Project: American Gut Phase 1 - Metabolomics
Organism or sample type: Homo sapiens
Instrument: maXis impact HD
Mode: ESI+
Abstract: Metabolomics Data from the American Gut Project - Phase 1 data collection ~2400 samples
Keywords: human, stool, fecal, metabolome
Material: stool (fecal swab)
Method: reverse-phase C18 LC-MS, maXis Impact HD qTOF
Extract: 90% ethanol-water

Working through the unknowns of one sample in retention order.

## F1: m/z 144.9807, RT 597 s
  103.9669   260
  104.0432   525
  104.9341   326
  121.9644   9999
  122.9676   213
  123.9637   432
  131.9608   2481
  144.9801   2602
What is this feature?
Reads as inorganic or metal-containing ion.

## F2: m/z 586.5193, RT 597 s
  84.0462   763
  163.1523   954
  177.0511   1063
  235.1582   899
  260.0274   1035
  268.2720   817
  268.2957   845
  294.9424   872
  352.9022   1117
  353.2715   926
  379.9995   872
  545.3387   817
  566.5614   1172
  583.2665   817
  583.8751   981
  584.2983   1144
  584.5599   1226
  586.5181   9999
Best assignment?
Tentative composition C38H68NO3+. This scan alone may not settle the call.

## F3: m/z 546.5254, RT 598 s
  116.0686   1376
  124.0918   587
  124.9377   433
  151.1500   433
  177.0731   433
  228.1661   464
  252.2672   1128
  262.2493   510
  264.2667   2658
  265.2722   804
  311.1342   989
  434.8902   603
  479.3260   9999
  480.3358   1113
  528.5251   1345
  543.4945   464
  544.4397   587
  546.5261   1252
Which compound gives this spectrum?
Tentative composition C36H68NO2+. Much of the strong signal is not assigned to this ion.

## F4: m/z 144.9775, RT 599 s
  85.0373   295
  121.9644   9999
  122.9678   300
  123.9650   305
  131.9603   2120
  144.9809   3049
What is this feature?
Reads as inorganic or metal-containing ion.

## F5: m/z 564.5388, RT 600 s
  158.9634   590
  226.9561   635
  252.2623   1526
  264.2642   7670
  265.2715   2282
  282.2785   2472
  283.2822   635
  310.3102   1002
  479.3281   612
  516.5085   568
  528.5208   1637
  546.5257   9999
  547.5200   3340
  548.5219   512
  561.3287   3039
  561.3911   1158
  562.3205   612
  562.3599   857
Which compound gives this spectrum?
The ion is C36H70NO3+. This scan alone may not settle the call.

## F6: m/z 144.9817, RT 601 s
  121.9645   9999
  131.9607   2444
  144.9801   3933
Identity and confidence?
Reads as inorganic or metal-containing ion.

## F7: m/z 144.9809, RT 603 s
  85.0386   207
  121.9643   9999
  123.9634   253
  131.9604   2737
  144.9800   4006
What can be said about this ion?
Reads as inorganic or metal-containing ion.

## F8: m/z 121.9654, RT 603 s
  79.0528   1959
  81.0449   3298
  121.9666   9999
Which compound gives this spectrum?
Reads as inorganic or metal-containing ion. This scan alone may not settle the call.

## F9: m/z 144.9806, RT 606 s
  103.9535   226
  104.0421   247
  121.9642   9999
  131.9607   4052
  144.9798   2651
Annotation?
Reads as inorganic or metal-containing ion.

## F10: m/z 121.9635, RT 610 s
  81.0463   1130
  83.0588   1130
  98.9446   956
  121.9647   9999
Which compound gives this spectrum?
Reads as inorganic or metal-containing ion. This scan alone may not settle the call.

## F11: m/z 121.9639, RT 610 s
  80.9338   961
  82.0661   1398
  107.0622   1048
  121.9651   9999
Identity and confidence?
Reads as inorganic or metal-containing ion. This scan alone may not settle the call.

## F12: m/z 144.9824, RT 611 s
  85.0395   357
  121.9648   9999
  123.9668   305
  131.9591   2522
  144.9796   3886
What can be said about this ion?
Reads as inorganic or metal-containing ion.

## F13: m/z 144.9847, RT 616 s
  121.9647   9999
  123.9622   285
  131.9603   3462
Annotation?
Reads as inorganic or metal-containing ion. This scan alone may not settle the call.

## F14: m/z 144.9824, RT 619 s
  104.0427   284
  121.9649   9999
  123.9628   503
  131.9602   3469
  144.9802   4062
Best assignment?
Reads as inorganic or metal-containing ion.

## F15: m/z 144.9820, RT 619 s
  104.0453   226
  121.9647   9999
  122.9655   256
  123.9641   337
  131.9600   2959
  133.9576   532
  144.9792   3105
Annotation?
Reads as inorganic or metal-containing ion.

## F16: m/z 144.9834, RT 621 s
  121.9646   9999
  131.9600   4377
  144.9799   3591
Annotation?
Tentative composition C5H2N2NaS+. This scan alone may not settle the call. Much of the strong signal is not assigned to this ion.

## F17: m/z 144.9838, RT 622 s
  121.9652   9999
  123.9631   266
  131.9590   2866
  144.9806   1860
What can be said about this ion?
Tentative composition C5H2N2NaS+. This scan alone may not settle the call. Much of the strong signal is not assigned to this ion.

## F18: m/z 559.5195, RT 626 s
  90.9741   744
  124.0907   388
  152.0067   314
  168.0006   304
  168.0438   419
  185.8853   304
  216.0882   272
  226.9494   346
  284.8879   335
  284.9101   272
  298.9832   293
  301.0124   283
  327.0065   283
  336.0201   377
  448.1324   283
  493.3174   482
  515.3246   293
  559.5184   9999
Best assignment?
Tentative composition C34H68N2NaO2+. Another ion of the same compound would help confirm this.

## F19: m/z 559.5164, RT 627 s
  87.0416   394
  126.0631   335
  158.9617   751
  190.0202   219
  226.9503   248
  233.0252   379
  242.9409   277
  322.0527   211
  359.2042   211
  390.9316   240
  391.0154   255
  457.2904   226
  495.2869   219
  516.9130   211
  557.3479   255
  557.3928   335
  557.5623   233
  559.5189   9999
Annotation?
Tentative composition C34H68N2NaO2+. Another ion of the same compound would help confirm this.

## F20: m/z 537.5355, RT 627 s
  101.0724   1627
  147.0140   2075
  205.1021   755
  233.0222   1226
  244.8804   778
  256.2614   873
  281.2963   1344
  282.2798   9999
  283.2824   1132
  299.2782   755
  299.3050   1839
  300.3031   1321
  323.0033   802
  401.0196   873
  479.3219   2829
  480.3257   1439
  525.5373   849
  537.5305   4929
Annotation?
Tentative composition C34H69N2O2+.
Assigned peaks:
m/z 281.2963 C18H37N2+
m/z 282.2798 C18H36NO+
m/z 299.3050 C18H39N2O+
m/z 537.5305 C34H69N2O2+ (precursor)
Possible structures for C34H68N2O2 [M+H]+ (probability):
N-[2-(hexadecanoylamino)ethyl]hexadecanamide, CCCCCCCCCCCCCCCC(=O)NCCNC(=O)CCCCCCCCCCCCCCC, p=0.38
2-hexyl-N-[2-(2-hexyldecanoylamino)ethyl]decanamide, CCCCCCCCC(CCCCCC)C(=O)NCCNC(=O)C(CCCCCC)CCCCCCCC, p=0.05
not listed, p=0.57

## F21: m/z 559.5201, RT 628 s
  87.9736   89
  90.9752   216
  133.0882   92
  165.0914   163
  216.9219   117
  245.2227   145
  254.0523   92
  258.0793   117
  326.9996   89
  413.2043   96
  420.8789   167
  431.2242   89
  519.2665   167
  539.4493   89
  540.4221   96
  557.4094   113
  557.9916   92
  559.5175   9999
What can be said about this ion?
Tentative composition C34H68N2NaO2+. Another ion of the same compound would help confirm this.

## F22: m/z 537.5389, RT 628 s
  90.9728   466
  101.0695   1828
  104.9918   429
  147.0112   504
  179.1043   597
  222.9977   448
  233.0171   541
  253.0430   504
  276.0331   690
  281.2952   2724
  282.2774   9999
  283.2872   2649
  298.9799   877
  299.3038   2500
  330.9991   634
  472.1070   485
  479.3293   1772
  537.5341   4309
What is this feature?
Ion C34H69N2O2+, likely [M+H]+ of C34H68N2O2; structure open. This scan alone may not settle the call.
Assigned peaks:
m/z 281.2952 C18H37N2+
m/z 282.2774 C18H36NO+
m/z 299.3038 C18H39N2O+
m/z 537.5341 C34H69N2O2+ (precursor)
Possible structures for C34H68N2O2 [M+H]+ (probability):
N-[2-(hexadecanoylamino)ethyl]hexadecanamide, CCCCCCCCCCCCCCCC(=O)NCCNC(=O)CCCCCCCCCCCCCCC, p=0.45
not listed, p=0.55

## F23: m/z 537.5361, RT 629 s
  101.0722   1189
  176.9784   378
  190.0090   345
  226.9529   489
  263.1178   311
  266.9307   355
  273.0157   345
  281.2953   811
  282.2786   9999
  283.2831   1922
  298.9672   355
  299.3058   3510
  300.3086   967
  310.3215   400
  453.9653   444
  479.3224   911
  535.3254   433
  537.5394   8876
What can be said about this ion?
Formula candidates: C34H69N2O2+, score 0.18. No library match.

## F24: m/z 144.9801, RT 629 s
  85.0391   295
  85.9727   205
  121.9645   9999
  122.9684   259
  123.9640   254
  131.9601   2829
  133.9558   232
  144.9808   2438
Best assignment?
Reads as inorganic or metal-containing ion.

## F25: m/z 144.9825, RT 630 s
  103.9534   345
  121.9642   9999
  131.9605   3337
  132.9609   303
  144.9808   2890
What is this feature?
Reads as inorganic or metal-containing ion.
